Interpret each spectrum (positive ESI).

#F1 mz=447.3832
107.0844 15
123.0795 10
135.0804 39 C9H11O+
149.0960 11 C10H13O+
163.0752 29 C10H11O2+
165.0907 100 C10H13O2+
181.0848 16 C10H13O3+
429.3728 21 C29H49O2+
445.3262 10
445.3661 10
Annotation: Ion C29H51O3+, likely [M+H]+ of C29H50O3; structure open. Observed at 10.8 min.
Chance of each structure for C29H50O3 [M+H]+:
  Tocopherylquinone, CC1=C(C)C(=O)C(CCC(C)(O)CCCC(C)CCCC(C)CCCC(C)C)=C(C)C1=O, p=0.50
  CC1=C(C)C(=O)C2(CCC(C)CCCC(C)CCCC(C)CCCC(C)C)OC2(C)C1=O, p=0.06
  CC1=C(C)C2=C(CCC(C)(CCCC(C)CCCC(C)CCCC(C)C)O2)C(C)(O)C1=O, p=0.06
  Cc1c(O)c(C)c2c(c1CO)OC(C)(CCCC(C)CCCC(C)CCCC(C)C)CC2, p=0.05
  CC1=C(C)C(C)(O)C(=O)C2=C1OC(C)(CCCC(C)CCCC(C)CCCC(C)C)CC2, p=0.04
  other, p=0.29

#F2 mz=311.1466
109.0999 62
123.0412 66
123.0808 100
137.0948 46
179.0697 48
181.0826 66 C8H14NaO3+
237.1084 53
251.1264 58
309.1699 42
311.1447 77 C14H24NaO6+ (precursor)
Annotation: Tentative composition C14H24NaO6+. Observed at 10.5 min.

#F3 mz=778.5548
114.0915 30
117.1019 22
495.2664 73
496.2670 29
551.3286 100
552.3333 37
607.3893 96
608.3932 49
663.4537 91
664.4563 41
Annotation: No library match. No confident formula. Fragments with one fitting formula: 117.1019 C5H13N2O+, 114.0915 C6H12NO+. Observed at 11.6 min.

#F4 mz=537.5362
95.0854 1
123.0399 1
123.0813 1
281.2947 15 C18H37N2+
282.2791 100 C18H36NO+
283.2823 21
284.2868 2
299.3055 22 C18H39N2O+
300.3093 5
537.5336 4 C34H69N2O2+ (precursor)
Annotation: Tentatively N-[2-(hexadecanoylamino)ethyl]hexadecanamide, CCCCCCCCCCCCCCCC(=O)NCCNC(=O)CCCCCCCCCCCCCCC or a related isomer (C34H68N2O2, [M+H]+). Observed at 11.7 min.
Chance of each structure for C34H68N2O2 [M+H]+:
  N-[2-(hexadecanoylamino)ethyl]hexadecanamide, CCCCCCCCCCCCCCCC(=O)NCCNC(=O)CCCCCCCCCCCCCCC, p=0.68
  other, p=0.32

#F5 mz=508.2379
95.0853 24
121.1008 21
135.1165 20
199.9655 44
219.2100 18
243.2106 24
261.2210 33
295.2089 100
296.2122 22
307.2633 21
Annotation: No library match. No confident formula. Fragments with one fitting formula: 135.1165 C10H15+, 121.1008 C9H13+, 95.0853 C7H11+. Observed at 10.6 min.

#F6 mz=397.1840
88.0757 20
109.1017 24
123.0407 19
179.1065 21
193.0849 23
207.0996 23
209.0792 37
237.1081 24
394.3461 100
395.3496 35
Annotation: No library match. No confident formula. Fragments with one fitting formula: 109.1017 C8H13+, 88.0757 C4H10NO+. Observed at 10.4 min.

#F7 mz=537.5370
123.0412 2
123.0806 2
251.1230 2
281.2944 19 C18H37N2+
282.2794 100 C18H36NO+
283.2828 19
284.2872 2
299.3053 25 C18H39N2O+
300.3078 4
537.5324 3 C34H69N2O2+ (precursor)
Annotation: Tentatively N-[2-(hexadecanoylamino)ethyl]hexadecanamide, CCCCCCCCCCCCCCCC(=O)NCCNC(=O)CCCCCCCCCCCCCCC or a related isomer (C34H68N2O2, [M+H]+). Class: Fatty Acyls. Observed at 11.7 min.
Chance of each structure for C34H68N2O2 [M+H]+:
  N-[2-(hexadecanoylamino)ethyl]hexadecanamide, CCCCCCCCCCCCCCCC(=O)NCCNC(=O)CCCCCCCCCCCCCCC, p=0.68
  other, p=0.32

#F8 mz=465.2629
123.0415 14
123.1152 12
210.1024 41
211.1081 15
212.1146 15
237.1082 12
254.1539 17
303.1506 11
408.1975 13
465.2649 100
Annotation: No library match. No confident formula. Observed at 10.8 min.

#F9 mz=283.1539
81.0691 26 C6H9+
95.0857 24 C7H11+
97.0659 27
109.1007 42 C8H13+
111.0439 30 C6H7O2+
123.0817 100
133.1026 25
135.1165 29 C10H15+
137.0958 74 C9H13O+
149.0938 24
Annotation: Composition C15H23O5+; not identified further. Observed at 11.1 min.

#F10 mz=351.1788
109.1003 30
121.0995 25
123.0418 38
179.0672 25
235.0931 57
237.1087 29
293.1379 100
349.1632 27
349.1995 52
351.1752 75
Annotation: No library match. No confident formula. Observed at 10.4 min.

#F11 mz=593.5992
181.0835 3
295.1501 3
309.3258 19 C20H41N2+
310.3109 100 C20H40NO+
311.3128 21
323.1463 4
327.3373 26 C20H43N2O+
328.3391 8
338.3448 3
593.5955 7 C38H77N2O2+ (precursor)
Annotation: Tentatively CCCCCCCCCCCCCCCCCC(=O)NCCNC(=O)CCCCCCCCCCCCCCCCC or a related isomer (C38H76N2O2, [M+H]+). Observed at 11.3 min.
Chance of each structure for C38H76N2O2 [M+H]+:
  CCCCCCCCCCCCCCCCCC(=O)NCCNC(=O)CCCCCCCCCCCCCCCCC, p=0.67
  N-(2-aminoethyl)-N-octadecanoyloctadecanamide, CCCCCCCCCCCCCCCCCC(=O)N(CCN)C(=O)CCCCCCCCCCCCCCCCC, p=0.03
  CC(C)CCCCCCCCCCCCCCC(=O)NCCNC(=O)CCCCCCCCCCCCCCC(C)C, p=0.03
  other, p=0.27

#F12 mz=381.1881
123.0413 74
137.0574 43 C6H10NaO2+
179.0663 51
193.0829 42 C9H14NaO3+
195.0988 52 C9H16NaO3+
209.0780 100 C9H14NaO4+
237.1100 43 C11H18NaO4+
312.3284 43
379.1765 46
381.1877 58 C18H30NaO7+ (precursor)
Annotation: Tentative composition C18H30NaO7+. The call may need more than this one scan. Observed at 10.5 min.

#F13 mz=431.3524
123.0800 17
137.0603 16 C8H9O2+
151.0757 28 C9H11O2+
165.0538 28 C9H9O3+
165.0905 100 C10H13O2+
167.0698 83 C9H11O3+
177.0906 19 C11H13O2+
205.1209 15
429.3703 15
431.3494 25 C28H47O3+ (precursor)
Annotation: Tentative composition C28H47O3+. This scan alone may not settle the call. Observed at 10.6 min.
Chance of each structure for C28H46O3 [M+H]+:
  CC1=C(C)C2=C(CCC(C)(CCCC(C)CCCC(C)CCCC(C)C)O2)C(=O)C1=O, p=0.07
  CC(=CCC1=C(O)C(C)=C(C)C(=O)C1=O)CCCC(C)CCCC(C)CCCC(C)C, p=0.04
  Cc1c(O)cc2c(c1C)OC(C)(CCCC(C)CCCC(C)CCCC(C)C)CC2=O, p=0.03
  other, p=0.86

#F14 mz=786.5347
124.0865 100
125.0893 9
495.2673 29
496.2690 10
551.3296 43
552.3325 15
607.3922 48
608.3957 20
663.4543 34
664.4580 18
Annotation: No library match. No confident formula. Fragments with one fitting formula: 124.0865 C6H10N3+. Observed at 11.5 min.

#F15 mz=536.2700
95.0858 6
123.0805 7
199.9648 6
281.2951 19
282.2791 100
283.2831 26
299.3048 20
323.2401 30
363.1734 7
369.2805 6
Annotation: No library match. No confident formula. Fragments with one fitting formula: 95.0858 C7H11+. Observed at 11.1 min.

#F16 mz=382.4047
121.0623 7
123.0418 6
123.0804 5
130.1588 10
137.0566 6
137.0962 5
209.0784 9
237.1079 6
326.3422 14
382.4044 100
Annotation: Tentative composition C25H52NO+. Observed at 10.8 min.

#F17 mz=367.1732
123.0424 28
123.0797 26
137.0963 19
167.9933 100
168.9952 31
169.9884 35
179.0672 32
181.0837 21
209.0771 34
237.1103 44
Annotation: Tentative composition C17H28NaO7+. The call may need more than this one scan. Observed at 10.9 min.

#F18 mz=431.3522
149.0955 18 C10H13O+
151.0753 28 C9H11O2+
163.1118 17 C11H15O+
165.0906 100 C10H13O2+
166.0940 15
167.0697 58 C9H11O3+
167.9937 42
177.0901 19 C11H13O2+
191.1070 15 C12H15O2+
431.3483 19 C28H47O3+ (precursor)
Annotation: Tentative composition C28H47O3+. This scan alone may not settle the call. Observed at 10.5 min.
Chance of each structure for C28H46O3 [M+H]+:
  CC1=C(C)C2=C(CCC(C)(CCCC(C)CCCC(C)CCCC(C)C)O2)C(=O)C1=O, p=0.07
  CC(=CCC1=C(O)C(C)=C(C)C(=O)C1=O)CCCC(C)CCCC(C)CCCC(C)C, p=0.04
  Cc1c(O)cc2c(c1C)OC(C)(CCCC(C)CCCC(C)CCCC(C)C)CC2=O, p=0.03
  other, p=0.86

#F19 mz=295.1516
109.1014 20 C8H13+
121.1007 22 C9H13+
123.0413 27
123.0800 29
137.0964 27 C9H13O+
179.0684 100 C8H12NaO3+
195.0978 20
237.1100 66 C11H18NaO4+
293.1359 20
295.1505 22 C14H24NaO5+ (precursor)
Annotation: Tentative composition C14H24NaO5+. This scan alone may not settle the call. Observed at 12.0 min.
Chance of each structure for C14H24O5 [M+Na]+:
  1,2-bis[(4S)-2,2-dimethyl-1,3-dioxolan-4-yl]but-3-en-2-ol, C=CC(O)(CC1COC(C)(C)O1)C1COC(C)(C)O1, p=0.12
  other, p=0.88

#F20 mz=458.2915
109.1015 20 C8H13+
123.0417 14
123.0795 15
123.1165 23 C9H15+
137.0582 11
167.9934 100
168.9976 11
346.1648 12 C19H24NO5+
456.3260 48
458.2910 51 C27H40NO5+ (precursor)
Annotation: Tentative composition C27H40NO5+. The call may need more than this one scan. Observed at 11.3 min.

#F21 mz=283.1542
107.0849 68 C8H11+
109.0638 53 C7H9O+
109.1005 100 C8H13+
111.0431 45 C6H7O2+
119.0848 77 C9H11+
123.0796 90
133.1000 53 C10H13+
137.0956 100 C9H13O+
147.1161 44 C11H15+
177.1259 57
Annotation: [M+H]+ of C15H22O5; best candidate, uncertain: artemisinin, CC1CCC2C(C)C(=O)OC3OC4(C)CCC1C32OO4. Observed at 11.2 min.
Chance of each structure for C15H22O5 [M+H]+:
  artemisinin, CC1CCC2C(C)C(=O)OC3OC4(C)CCC1C32OO4, p=0.55
  CC1CCC2CC(=O)OC3(C)OC4(C)CCC1C23OO4, p=0.05
  CC1CCC23OOC(C)(O2)C2OC3(C1)C(C)C(=O)C2C, p=0.04
  CC1COC2OC3(C)CCC4C(C)C(=O)CC1C24OO3, p=0.03
  other, p=0.33

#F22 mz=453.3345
123.0409 14
123.0805 9
137.0976 9
187.0358 100 C9H8NaO3+
188.0412 12
193.0822 9
209.0807 8
223.0957 9
237.1088 10
453.3317 13 C28H46NaO3+ (precursor)
Annotation: Tentative composition C28H46NaO3+. Observed at 10.5 min.

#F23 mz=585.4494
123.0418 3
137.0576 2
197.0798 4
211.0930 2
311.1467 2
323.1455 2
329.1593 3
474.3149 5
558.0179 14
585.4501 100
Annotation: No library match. No confident formula. Observed at 11.1 min.

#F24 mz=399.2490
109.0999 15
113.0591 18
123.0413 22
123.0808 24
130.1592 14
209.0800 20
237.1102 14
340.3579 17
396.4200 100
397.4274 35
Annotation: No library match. No confident formula. Fragments with one fitting formula: 130.1592 C8H20N+. Observed at 11.3 min.

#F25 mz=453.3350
123.0408 21
123.0795 14
187.0359 100 C9H8NaO3+
193.0813 15
209.0769 20
235.1312 11
237.1066 9
267.1189 15
451.2518 12
453.3374 13 C28H46NaO3+ (precursor)
Annotation: Tentative composition C28H46NaO3+. Observed at 10.6 min.
Chance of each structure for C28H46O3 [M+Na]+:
  Cc1cc(O)c(C=O)c2c1OC(C)(CCCC(C)CCCC(C)CCCC(C)C)CC2, p=0.11
  CC(=CCC1=C(O)C(C)=C(C)C(=O)C1=O)CCCC(C)CCCC(C)CCCC(C)C, p=0.06
  Cc1c(O)cc2c(c1C)OC(C)(CCCC(C)CCCC(C)CCCC(C)C)CC2=O, p=0.05
  CC(=O)c1c(O)ccc2c1OC(C)(CCCC(C)CCCC(C)CCCC(C)C)CC2, p=0.05
  Cc1c(O)cc2c(c1C=O)OC(C)(CCCC(C)CCCC(C)CCCC(C)C)CC2, p=0.05
  other, p=0.68

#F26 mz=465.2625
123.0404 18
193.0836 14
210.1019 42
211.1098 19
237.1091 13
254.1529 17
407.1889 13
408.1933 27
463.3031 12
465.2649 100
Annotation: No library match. No confident formula. Observed at 10.7 min.

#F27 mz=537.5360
254.2479 1
281.2954 16 C18H37N2+
282.2794 100 C18H36NO+
283.2828 21
284.2847 2
299.3058 19 C18H39N2O+
300.3090 4
537.5338 2 C34H69N2O2+ (precursor)
Annotation: Tentatively N-[2-(hexadecanoylamino)ethyl]hexadecanamide, CCCCCCCCCCCCCCCC(=O)NCCNC(=O)CCCCCCCCCCCCCCC or a related isomer (C34H68N2O2, [M+H]+). Observed at 11.8 min.
Chance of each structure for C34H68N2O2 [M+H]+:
  N-[2-(hexadecanoylamino)ethyl]hexadecanamide, CCCCCCCCCCCCCCCC(=O)NCCNC(=O)CCCCCCCCCCCCCCC, p=0.68
  other, p=0.32

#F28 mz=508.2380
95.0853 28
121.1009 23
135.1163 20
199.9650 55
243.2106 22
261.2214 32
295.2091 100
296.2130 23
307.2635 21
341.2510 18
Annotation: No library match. Candidate ion formulas, none certain: C26H38NO7S+ 0.24. Fragments with one fitting formula: 135.1163 C10H15+, 121.1009 C9H13+, 95.0853 C7H11+. Observed at 10.6 min.

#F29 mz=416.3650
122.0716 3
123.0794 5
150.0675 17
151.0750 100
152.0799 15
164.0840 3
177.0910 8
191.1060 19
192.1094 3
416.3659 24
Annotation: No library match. Candidate ion formulas, none certain: C24H51NO2P+ 0.10. Observed at 10.7 min.

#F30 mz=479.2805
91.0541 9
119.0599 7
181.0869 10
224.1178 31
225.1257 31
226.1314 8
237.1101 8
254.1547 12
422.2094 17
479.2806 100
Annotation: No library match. No confident formula. Fragments with one fitting formula: 119.0599 C7H7N2+, 91.0541 C7H7+. Observed at 10.9 min.

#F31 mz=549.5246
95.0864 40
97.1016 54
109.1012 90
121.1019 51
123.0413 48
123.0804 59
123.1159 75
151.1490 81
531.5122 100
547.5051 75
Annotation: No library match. No confident formula. Mass differences fit H2O to 531.5122. Fragments with one fitting formula: 109.1012 C8H13+, 97.1016 C7H13+. Observed at 11.0 min.

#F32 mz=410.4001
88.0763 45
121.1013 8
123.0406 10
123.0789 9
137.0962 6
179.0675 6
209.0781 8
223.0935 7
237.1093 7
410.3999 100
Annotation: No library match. No confident formula. Fragments with one fitting formula: 137.0962 C9H13O+, 121.1013 C9H13+. Observed at 10.7 min.

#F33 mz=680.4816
439.2057 15
495.2674 100
496.2697 32
551.3297 88 C34H48O4P+
552.3345 30
607.3922 74 C38H56O4P+
608.3971 29
609.3990 10
663.4532 42 C42H64O4P+
664.4581 20
Annotation: Tentative composition C42H67NO4P+. Observed at 11.5 min.

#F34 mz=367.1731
109.1016 30 C8H13+
123.0407 56
123.0801 39
167.9933 100
168.9964 36
169.9890 46
179.0670 44 C8H12NaO3+
209.0786 38 C9H14NaO4+
237.1106 50
365.1926 22
Annotation: Tentative composition C17H28NaO7+. The call may need more than this one scan. Observed at 10.9 min.

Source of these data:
Source given for the study: food metagenome
MS platform: maXis
Method: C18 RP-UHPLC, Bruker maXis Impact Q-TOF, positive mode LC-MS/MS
Material: food and beverage
Extract: ethanol
Project: Global Foodomics dataset 3500
Tags: food
Accession: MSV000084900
